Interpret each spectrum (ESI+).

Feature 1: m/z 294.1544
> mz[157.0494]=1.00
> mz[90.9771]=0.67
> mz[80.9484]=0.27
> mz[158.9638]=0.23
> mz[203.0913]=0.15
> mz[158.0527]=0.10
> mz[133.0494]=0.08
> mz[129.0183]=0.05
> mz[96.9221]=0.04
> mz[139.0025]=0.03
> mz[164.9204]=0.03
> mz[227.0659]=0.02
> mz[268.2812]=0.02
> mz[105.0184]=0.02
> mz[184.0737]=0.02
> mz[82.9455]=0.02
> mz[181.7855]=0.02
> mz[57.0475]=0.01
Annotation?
Likely Triethyl citrate, CCOC(=O)CC(O)(CC(=O)OCC)C(=O)OCC (C12H20O7, [M+NH4]+). Much of the strong signal is not assigned to this ion. RT 3.6 min.

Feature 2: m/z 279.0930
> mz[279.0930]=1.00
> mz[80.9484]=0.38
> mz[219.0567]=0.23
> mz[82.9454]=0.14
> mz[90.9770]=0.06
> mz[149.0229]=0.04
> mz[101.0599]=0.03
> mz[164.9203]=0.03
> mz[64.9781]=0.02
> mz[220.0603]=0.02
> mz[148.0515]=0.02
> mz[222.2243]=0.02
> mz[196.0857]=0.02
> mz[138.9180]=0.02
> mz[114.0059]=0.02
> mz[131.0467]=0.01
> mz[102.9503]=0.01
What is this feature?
Ion formula C18H16OP+; adduct and structure open. This scan alone may not settle the call. RT 3.6 min.

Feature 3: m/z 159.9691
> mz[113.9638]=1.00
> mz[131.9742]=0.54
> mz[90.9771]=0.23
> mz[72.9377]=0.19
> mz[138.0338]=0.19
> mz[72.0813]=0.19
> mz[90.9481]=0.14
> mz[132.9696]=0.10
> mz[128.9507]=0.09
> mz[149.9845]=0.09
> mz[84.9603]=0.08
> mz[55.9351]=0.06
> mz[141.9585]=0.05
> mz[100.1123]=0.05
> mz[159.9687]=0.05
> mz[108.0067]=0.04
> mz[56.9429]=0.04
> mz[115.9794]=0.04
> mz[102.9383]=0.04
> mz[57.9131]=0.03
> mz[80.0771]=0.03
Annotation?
Reads as inorganic or metal-containing ion. RT 3.6 min.

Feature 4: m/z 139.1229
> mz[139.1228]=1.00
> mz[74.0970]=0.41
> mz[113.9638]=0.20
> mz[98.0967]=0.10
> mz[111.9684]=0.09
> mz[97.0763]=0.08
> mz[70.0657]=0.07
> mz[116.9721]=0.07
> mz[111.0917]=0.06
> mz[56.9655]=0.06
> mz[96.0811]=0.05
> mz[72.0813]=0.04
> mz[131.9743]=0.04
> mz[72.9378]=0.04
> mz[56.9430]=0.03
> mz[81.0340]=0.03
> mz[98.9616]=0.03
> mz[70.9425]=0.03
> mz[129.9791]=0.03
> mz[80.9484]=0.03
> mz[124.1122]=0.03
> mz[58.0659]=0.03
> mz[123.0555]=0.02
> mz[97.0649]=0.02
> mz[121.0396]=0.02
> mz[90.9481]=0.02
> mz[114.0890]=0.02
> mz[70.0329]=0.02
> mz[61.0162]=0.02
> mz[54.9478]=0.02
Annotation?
Tentative composition C8H15N2+. This spectrum alone may not be enough to confirm it. RT 3.7 min.
Peak formulas, by exact mass: 58.0659 C3H8N+ loss of C5H7N; 70.0657 C4H8N+ loss of C4H7N; 72.0813 C4H10N+ loss of C4H5N; 74.0970 C4H12N+ loss of C4H3N; 96.0811 C6H10N+ loss of C2H5N; 97.0763 C5H9N2+ loss of C3H6; 98.0967 C6H12N+ loss of C2H3N; 111.0917 C6H11N2+ loss of C2H4; 139.1228 C8H15N2+ precursor

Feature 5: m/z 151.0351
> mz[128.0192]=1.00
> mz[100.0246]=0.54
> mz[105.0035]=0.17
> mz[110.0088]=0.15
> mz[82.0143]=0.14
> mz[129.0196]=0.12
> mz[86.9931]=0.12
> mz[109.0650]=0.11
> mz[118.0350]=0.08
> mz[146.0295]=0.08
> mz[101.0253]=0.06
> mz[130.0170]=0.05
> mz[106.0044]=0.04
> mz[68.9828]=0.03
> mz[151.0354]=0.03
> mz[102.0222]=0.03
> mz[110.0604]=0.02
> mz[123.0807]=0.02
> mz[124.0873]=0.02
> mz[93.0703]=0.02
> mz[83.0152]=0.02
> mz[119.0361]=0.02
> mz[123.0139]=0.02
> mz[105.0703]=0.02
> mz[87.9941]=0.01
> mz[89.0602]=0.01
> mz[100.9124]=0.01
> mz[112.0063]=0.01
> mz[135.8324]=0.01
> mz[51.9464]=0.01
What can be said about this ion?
Likely magnesium adduct ion: MgC5H7N2O2+. RT 3.7 min.

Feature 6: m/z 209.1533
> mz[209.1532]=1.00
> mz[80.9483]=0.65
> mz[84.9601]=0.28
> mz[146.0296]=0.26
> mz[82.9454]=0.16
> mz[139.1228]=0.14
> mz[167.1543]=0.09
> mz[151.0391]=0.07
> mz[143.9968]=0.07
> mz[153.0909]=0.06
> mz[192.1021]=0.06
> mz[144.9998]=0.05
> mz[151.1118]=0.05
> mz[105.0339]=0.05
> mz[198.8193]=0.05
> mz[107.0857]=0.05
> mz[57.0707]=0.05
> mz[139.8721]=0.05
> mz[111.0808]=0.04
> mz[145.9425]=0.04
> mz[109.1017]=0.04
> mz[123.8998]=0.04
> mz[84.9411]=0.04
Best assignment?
Ion formula C13H21O2+; adduct and structure open. This scan alone may not settle the call. Much of the strong signal is not assigned to this ion. RT 3.7 min.

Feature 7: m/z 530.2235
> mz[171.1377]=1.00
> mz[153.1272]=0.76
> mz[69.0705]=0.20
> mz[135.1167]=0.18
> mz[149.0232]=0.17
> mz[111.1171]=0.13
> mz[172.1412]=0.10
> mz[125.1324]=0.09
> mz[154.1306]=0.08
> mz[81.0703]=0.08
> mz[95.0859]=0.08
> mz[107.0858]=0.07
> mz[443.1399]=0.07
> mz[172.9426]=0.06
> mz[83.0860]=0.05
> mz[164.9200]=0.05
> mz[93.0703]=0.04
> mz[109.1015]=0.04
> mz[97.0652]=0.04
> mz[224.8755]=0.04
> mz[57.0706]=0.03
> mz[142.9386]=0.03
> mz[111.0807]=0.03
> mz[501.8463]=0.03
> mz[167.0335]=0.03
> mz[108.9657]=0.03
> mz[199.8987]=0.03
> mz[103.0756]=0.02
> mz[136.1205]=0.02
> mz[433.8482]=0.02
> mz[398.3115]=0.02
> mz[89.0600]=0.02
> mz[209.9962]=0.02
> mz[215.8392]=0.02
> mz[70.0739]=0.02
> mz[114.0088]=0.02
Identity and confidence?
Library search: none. Ranked ion formulas (unconfirmed): C24H36NO12+ (score 0.36, explains 72%); C25H40NO7S2+ (score 0.13, explains 72%). Small ions: 171.1377 C10H19O2+, 153.1272 C10H17O+, 149.0232 C8H5O3+, 135.1167 C10H15+, 125.1324 C9H17+, 111.1171 C8H15+, 107.0858 C8H11+, 95.0859 C7H11+, 83.0860 C6H11+, 81.0703 C6H9+. RT 3.7 min.

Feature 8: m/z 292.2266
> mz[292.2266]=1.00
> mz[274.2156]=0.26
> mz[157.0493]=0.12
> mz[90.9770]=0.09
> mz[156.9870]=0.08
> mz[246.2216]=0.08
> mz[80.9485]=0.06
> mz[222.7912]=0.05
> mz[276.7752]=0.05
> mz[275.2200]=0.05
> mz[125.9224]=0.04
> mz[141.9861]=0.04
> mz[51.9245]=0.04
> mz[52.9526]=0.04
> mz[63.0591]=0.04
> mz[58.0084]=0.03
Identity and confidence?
Ion C18H30NO2+, likely [M+H]+ of C18H29NO2; structure open. RT 3.7 min.

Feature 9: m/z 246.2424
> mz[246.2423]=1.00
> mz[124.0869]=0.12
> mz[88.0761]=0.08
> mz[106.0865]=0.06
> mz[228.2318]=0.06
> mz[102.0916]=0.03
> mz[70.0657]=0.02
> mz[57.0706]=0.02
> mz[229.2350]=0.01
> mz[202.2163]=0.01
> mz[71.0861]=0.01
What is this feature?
Ion formula C14H32NO2+; adduct and structure open. Class: Fatty Acyls. RT 3.8 min.
Peak formulas, by exact mass: 57.0706 C4H9+ loss of C10H23NO2; 71.0861 C5H11+ loss of C9H21NO2; 202.2163 C12H28NO+ loss of C2H4O; 228.2318 C14H30NO+ loss of H2O; 246.2423 C14H32NO2+ precursor

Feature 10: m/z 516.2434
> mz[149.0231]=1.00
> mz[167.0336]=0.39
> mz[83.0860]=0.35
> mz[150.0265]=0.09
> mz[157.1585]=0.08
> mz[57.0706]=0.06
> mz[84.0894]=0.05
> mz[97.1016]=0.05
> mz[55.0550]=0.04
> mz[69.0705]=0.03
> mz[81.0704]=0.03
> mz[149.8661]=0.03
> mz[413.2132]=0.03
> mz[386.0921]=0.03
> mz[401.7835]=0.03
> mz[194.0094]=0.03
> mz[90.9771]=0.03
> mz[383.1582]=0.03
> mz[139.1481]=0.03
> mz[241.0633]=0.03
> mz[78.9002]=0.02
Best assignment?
Tentative composition C24H38NO11+. RT 3.8 min.
Peak formulas, by exact mass: 57.0706 C4H9+; 83.0860 C6H11+; 97.1016 C7H13+; 149.0231 C8H5O3+; 157.1585 C10H21O+; 167.0336 C8H7O4+

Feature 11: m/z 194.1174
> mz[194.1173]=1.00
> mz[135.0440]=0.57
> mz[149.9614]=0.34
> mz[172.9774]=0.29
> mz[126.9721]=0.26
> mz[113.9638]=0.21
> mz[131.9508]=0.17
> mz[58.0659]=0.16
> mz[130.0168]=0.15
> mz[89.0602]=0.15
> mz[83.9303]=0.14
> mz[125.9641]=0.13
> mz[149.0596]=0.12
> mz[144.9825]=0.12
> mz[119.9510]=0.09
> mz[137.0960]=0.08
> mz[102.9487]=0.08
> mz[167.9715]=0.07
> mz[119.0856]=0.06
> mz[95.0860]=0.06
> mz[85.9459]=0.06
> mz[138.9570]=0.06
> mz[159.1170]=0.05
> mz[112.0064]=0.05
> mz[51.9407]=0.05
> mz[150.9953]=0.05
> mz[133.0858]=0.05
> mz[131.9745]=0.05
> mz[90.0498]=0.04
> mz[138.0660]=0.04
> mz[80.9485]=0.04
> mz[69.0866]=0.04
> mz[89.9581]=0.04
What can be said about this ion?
Ion formula C11H16NO2+; adduct and structure open. This scan alone may not settle the call. RT 3.8 min.

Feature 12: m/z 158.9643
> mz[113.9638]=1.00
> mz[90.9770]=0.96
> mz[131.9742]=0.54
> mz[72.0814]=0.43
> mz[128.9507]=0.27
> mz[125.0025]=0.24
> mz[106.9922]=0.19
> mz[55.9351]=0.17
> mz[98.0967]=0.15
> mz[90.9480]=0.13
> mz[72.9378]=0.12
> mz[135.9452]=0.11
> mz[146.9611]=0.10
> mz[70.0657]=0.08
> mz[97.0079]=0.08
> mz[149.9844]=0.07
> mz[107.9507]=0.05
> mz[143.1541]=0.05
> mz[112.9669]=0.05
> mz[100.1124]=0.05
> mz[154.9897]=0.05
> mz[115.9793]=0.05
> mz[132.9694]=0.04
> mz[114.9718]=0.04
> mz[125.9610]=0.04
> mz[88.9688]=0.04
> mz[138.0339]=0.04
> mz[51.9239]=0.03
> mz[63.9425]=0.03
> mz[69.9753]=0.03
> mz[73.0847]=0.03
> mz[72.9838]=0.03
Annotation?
Reads as inorganic or metal-containing ion. RT 3.8 min.

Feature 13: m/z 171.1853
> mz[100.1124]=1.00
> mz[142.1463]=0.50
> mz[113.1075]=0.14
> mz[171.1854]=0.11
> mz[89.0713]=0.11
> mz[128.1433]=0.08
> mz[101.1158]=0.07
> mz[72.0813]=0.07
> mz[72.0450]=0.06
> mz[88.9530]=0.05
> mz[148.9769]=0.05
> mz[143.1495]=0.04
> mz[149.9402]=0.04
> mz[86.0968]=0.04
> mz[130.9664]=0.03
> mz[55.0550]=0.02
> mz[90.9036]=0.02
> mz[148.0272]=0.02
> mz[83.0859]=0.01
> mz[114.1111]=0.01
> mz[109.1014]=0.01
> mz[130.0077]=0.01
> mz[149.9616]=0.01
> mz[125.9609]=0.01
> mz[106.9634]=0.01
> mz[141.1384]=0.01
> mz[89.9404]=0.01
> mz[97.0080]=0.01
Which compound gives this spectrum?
Ion C10H23N2+, likely [M+H]+ of C10H22N2; structure open. RT 3.8 min.
Ranked candidates for C10H22N2 [M+H]+: N,N,N',N'-tetraethylethene-1,2-diamine, CCN(C=CN(CC)CC)CC, p=0.17; not listed, p=0.83
Peak formulas, by exact mass: 72.0813 C4H10N+ loss of C6H13N; 100.1124 C6H14N+ loss of C4H9N; 113.1075 C6H13N2+ loss of C4H10; 128.1433 C8H18N+ loss of C2H5N; 171.1854 C10H23N2+ precursor

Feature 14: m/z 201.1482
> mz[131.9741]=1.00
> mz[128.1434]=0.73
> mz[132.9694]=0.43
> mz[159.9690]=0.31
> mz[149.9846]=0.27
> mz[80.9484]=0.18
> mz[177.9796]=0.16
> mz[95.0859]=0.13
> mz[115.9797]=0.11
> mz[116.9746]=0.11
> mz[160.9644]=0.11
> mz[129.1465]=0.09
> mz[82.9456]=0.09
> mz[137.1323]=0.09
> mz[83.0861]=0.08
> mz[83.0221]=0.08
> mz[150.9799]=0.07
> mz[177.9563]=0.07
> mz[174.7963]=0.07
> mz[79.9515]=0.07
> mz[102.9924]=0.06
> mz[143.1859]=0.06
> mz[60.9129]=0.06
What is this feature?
Ion formula C11H21O3+; adduct and structure open. This scan alone may not settle the call. Much of the strong signal is not assigned to this ion. RT 3.8 min.

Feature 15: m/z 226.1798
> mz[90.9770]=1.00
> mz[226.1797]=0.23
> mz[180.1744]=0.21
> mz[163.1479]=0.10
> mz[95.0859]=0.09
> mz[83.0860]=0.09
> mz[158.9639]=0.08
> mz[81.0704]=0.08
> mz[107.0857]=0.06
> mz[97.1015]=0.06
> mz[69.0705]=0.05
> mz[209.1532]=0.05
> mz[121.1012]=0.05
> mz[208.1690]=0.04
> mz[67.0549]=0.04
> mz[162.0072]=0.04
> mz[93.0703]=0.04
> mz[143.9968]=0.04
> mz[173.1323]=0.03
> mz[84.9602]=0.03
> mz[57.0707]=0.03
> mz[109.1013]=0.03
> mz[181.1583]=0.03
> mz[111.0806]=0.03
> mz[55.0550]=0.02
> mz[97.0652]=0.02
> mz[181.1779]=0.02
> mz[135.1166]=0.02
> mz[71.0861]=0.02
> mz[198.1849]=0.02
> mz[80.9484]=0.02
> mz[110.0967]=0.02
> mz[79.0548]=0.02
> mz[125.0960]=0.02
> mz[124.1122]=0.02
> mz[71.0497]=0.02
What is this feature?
Tentative composition C13H24NO2+. Much of the strong signal is not assigned to this ion. RT 3.8 min.

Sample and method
Sample origin: Homo sapiens
Instrument: Q Exactive
Material: blood plasma
Data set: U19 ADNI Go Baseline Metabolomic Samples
